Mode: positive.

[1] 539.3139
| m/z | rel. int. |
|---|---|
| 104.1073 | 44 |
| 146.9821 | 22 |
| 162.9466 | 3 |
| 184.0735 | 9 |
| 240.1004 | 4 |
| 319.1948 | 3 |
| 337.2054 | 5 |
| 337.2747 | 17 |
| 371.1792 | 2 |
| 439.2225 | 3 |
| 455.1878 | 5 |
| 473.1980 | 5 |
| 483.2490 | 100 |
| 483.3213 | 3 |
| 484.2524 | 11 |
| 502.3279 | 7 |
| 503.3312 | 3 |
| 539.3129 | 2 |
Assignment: Neutral losses: C4H8 to 483.2490. By mass alone: 104.1073 C5H14NO+. Retention time: 340 s.

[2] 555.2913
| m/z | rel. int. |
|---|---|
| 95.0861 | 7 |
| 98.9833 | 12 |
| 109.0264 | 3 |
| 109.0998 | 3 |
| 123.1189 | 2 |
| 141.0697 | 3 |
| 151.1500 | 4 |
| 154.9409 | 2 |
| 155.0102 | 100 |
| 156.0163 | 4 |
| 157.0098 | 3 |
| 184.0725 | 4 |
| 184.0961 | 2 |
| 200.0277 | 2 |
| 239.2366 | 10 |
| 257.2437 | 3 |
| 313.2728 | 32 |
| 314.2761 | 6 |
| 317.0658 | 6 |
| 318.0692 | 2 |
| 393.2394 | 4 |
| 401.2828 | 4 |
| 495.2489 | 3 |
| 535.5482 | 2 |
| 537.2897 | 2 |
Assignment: Probably LPI 16:0, C25H49O12P, as [M+H-H2O]+. Confidence 0.71. Retention time: 330 s.
Assigned peaks: m/z 95.0861 C7H11+; m/z 98.9833 H4O4P+; m/z 155.0102 C3H8O5P+; m/z 239.2366 C16H31O+; m/z 313.2728 C19H37O3+

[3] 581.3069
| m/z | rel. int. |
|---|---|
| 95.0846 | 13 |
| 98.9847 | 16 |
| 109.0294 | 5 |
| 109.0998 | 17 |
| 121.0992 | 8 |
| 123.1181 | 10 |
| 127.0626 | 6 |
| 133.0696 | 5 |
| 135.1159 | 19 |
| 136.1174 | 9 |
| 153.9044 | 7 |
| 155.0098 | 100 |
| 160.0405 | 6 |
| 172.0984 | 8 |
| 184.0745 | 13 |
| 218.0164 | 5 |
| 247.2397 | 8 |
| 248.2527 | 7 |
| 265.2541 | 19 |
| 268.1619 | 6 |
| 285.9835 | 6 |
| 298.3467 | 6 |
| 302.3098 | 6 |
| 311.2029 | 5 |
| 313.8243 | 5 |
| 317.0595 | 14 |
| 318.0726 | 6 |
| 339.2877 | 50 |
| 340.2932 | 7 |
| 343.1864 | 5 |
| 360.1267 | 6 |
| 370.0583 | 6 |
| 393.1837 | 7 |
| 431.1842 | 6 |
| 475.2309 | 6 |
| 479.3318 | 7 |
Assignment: Best ion formula, uncertain: C27H50O11P+. Class: Glycerophospholipids. Confidence 0.76. Retention time: 349 s.
Assigned peaks: m/z 95.0846 C7H11+; m/z 109.0998 C8H13+; m/z 135.1159 C10H15+; m/z 155.0098 C3H8O5P+; m/z 247.2397 C18H31+; m/z 339.2877 C21H39O3+; m/z 343.1864 C14H32O7P+; m/z 475.2309 C19H40O11P+

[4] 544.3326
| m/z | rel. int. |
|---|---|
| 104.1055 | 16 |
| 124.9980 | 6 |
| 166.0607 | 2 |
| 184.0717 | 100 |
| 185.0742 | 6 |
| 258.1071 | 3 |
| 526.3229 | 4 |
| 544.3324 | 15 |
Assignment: A weak lead: LPC 20:5, C28H48NO7P, [M+H]+. The selected precursor is its M+2 isotope peak. Confidence 0.61. Retention time: 343 s.

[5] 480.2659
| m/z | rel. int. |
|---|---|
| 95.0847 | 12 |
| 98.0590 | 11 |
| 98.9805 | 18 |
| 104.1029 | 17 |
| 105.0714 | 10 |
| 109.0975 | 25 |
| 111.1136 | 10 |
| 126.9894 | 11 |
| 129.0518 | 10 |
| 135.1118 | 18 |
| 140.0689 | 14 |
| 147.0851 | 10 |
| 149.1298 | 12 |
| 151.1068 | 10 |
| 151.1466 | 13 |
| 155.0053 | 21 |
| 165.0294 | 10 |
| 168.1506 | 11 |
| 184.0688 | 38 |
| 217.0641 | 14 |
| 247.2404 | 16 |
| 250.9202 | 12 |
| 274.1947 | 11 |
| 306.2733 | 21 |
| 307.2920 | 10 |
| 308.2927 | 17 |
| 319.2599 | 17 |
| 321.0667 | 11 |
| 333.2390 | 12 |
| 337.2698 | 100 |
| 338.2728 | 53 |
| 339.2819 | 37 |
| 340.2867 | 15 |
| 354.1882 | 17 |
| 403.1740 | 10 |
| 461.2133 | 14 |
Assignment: By mass alone: 151.1466 C11H19+, 151.1068 C5H15N2O3+, 135.1118 C5H15N2O2+, 95.0847 C7H11+. Retention time: 343 s.

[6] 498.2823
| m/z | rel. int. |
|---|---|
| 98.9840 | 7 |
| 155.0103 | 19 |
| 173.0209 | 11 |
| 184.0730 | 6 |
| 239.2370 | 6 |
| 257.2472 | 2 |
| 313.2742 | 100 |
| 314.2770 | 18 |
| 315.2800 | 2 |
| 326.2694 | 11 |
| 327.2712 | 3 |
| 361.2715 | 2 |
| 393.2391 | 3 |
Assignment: Probably LPS 16:0, C22H44NO9P, as [M+H]+. Confidence 0.76. Retention time: 341 s.
Assigned peaks: m/z 98.9840 H4O4P+; m/z 155.0103 C3H8O5P+; m/z 173.0209 C3H10O6P+; m/z 239.2370 C16H31O+; m/z 313.2742 C19H37O3+; m/z 326.2694 C19H36NO3+

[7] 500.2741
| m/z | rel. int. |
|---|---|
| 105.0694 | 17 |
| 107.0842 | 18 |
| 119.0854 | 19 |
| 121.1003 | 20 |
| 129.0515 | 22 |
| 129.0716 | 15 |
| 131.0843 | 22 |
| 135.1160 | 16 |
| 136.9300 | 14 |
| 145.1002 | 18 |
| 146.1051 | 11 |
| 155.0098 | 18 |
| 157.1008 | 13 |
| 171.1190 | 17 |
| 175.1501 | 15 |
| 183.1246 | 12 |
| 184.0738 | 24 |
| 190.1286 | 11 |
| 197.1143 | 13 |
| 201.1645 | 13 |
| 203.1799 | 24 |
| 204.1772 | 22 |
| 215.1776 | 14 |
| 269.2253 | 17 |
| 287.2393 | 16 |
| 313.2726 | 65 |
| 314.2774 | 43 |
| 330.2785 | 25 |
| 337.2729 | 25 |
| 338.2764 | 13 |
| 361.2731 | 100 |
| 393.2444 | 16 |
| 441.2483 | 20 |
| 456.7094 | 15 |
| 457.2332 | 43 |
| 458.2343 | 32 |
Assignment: A weak lead: LPE 18:2, C23H44NO7P, [M+Na]+. This scan alone may not settle the call. Confidence 0.67. Retention time: 338 s.
Assigned peaks: m/z 105.0694 C8H9+; m/z 107.0842 C8H11+; m/z 119.0854 C9H11+; m/z 121.1003 C9H13+; m/z 129.0515 C4H10NaO3+; m/z 131.0843 C10H11+; m/z 135.1160 C10H15+; m/z 145.1002 C11H13+; m/z 157.1008 C12H13+; m/z 197.1143 C9H18NaO3+; m/z 215.1776 C16H23+; m/z 269.2253 C20H29+; m/z 313.2726 C19H37O3+; m/z 330.2785 C22H36NO+; m/z 337.2729 C21H37O3+; m/z 457.2332 C21H39NaO7P+

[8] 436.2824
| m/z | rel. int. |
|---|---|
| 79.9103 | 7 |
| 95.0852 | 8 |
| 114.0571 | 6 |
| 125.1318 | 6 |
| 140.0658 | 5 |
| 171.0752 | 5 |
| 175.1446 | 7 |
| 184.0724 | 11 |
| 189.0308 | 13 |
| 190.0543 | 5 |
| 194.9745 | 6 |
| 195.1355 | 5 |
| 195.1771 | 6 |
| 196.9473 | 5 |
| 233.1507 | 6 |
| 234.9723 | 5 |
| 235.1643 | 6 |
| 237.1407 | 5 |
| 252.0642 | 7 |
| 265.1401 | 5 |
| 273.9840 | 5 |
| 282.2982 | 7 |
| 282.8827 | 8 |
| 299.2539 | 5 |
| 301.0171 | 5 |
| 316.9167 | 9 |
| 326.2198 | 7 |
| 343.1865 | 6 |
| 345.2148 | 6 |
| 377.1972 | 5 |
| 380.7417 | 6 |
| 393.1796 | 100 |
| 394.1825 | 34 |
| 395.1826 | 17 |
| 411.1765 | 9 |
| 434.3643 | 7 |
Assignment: By mass alone: 171.0752 C7H11N2O3+, 125.1318 C9H17+, 95.0852 C7H11+. Retention time: 350 s.

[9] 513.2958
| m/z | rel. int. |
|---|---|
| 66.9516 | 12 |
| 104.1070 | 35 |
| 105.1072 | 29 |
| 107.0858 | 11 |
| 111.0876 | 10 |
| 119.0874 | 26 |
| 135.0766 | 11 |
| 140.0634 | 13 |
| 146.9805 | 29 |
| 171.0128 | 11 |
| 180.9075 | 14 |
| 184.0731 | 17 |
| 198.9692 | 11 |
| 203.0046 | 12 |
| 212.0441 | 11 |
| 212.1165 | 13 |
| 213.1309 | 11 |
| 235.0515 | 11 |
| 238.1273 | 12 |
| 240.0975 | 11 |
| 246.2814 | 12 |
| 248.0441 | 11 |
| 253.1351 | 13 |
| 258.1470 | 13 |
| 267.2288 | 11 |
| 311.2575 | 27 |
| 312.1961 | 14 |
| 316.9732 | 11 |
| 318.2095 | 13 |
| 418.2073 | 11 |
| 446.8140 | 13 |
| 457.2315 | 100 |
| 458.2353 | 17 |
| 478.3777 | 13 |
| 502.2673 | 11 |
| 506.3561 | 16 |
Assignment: Neutral losses: C4H8 to 457.2315. By mass alone: 107.0858 C8H11+, 104.1070 C5H14NO+. Retention time: 321 s.

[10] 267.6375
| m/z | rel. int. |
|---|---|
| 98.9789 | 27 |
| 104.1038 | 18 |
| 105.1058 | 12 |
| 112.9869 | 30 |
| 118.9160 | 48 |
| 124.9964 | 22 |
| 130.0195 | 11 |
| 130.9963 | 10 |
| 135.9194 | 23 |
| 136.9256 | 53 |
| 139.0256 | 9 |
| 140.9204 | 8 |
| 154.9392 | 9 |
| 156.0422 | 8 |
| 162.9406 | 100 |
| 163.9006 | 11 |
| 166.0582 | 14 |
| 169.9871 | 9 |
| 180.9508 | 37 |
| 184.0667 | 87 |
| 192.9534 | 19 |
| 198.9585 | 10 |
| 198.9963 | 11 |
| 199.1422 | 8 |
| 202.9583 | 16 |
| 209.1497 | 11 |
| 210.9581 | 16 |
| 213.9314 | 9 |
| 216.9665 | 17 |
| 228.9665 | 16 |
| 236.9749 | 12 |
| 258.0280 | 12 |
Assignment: Likely inorganic or metal-containing ion. Confidence 0.65. Retention time: 357 s.

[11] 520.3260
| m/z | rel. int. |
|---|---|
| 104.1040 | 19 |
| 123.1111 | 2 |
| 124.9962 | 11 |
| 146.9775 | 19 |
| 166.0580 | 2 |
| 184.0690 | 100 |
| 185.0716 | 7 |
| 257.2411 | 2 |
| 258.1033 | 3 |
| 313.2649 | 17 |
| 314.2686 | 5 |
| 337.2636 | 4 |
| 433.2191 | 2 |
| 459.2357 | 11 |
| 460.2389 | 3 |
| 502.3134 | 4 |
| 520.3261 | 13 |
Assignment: Best ion formula, uncertain: C24H50NNaO7P+. The selected precursor is its M+2 isotope peak. Confidence 0.63. Retention time: 344 s.

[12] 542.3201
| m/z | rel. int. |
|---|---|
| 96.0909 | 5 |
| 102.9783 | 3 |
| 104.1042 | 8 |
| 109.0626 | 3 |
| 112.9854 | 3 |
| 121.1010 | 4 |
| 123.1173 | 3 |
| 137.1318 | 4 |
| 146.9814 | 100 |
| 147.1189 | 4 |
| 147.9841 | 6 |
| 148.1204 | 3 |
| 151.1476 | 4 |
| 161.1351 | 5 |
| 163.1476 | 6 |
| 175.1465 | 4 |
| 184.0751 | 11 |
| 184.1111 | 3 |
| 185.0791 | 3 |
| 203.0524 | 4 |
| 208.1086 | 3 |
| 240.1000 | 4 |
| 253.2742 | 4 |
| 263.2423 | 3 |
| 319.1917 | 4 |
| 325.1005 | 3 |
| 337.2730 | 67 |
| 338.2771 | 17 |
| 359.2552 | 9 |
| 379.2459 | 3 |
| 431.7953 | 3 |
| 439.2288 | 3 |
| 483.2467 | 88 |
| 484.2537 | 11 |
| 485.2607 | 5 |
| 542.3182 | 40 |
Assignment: Ion C26H50NNaO7P+, likely [M+Na]+ of C26H50NO7P; structure open. Class: Glycerophospholipids. Confidence 0.96. Retention time: 330 s.
Assigned peaks: m/z 137.1318 C10H17+; m/z 146.9814 C2H5NaO4P+; m/z 163.1476 C12H19+; m/z 240.1000 C15H14NO2+; m/z 337.2730 C21H37O3+; m/z 483.2467 C23H41NaO7P+; m/z 485.2607 C23H43NaO7P+; m/z 542.3182 C26H50NNaO7P+ (precursor)

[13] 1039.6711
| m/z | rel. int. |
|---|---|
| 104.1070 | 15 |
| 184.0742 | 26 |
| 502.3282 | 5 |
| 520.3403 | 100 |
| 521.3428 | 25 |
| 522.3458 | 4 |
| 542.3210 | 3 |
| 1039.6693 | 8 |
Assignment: Best ion formula, uncertain: C52H101N2O14P2+. Much of the strong signal is not assigned to this ion. Retention time: 341 s.

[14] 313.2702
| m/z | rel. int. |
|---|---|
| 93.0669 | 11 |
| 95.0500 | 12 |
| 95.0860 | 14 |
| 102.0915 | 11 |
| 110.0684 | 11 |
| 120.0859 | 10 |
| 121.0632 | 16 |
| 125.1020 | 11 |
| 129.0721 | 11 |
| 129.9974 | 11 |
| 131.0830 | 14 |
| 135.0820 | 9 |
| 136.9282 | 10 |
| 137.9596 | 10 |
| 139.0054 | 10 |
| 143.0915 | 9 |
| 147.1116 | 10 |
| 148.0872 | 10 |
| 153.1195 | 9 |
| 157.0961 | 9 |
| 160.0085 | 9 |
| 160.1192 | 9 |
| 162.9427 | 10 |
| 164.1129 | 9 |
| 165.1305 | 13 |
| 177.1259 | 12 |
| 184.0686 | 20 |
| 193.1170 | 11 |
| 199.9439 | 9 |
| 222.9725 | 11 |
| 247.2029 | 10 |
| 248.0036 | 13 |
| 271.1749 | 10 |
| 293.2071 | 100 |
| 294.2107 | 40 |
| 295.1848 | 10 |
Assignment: By mass alone: 143.0915 C5H11N4O+, 102.0915 C5H12NO+, 95.0860 C7H11+. Retention time: 342 s.

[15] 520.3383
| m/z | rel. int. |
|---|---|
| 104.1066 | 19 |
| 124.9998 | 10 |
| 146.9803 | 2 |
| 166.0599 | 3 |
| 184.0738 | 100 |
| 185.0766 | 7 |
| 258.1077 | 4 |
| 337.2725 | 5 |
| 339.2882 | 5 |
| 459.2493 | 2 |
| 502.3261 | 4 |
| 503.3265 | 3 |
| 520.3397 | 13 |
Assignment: Ion C26H51NO7P+, likely [M+H]+ of C26H50NO7P; structure open. Class: Glycerophospholipids. Confidence 0.98. Retention time: 347 s.
Assigned peaks: m/z 104.1066 C5H14NO+; m/z 124.9998 C2H6O4P+; m/z 337.2725 C21H37O3+; m/z 339.2882 C21H39O3+; m/z 502.3261 C26H49NO6P+; m/z 520.3397 C26H51NO7P+ (precursor)

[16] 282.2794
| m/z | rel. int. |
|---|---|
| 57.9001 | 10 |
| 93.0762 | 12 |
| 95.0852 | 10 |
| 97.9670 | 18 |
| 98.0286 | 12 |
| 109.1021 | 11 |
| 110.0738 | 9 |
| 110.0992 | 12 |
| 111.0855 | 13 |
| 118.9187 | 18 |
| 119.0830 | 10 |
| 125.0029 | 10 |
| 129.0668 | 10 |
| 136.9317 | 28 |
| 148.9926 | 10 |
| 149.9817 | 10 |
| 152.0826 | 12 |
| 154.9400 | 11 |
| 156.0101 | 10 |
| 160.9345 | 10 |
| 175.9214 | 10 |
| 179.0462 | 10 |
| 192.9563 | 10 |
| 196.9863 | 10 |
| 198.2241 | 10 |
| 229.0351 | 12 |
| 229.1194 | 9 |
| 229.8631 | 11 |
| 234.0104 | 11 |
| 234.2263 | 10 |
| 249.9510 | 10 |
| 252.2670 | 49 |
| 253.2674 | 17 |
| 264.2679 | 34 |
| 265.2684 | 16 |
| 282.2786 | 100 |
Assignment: Best ion formula, uncertain: C18H36NO+. Much of the strong signal is not assigned to this ion. Retention time: 333 s.

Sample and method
Sample origin: Homo sapiens
Instrument: maXis
Material: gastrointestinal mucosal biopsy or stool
Method: organic extract, maXis
Title: Human dataset
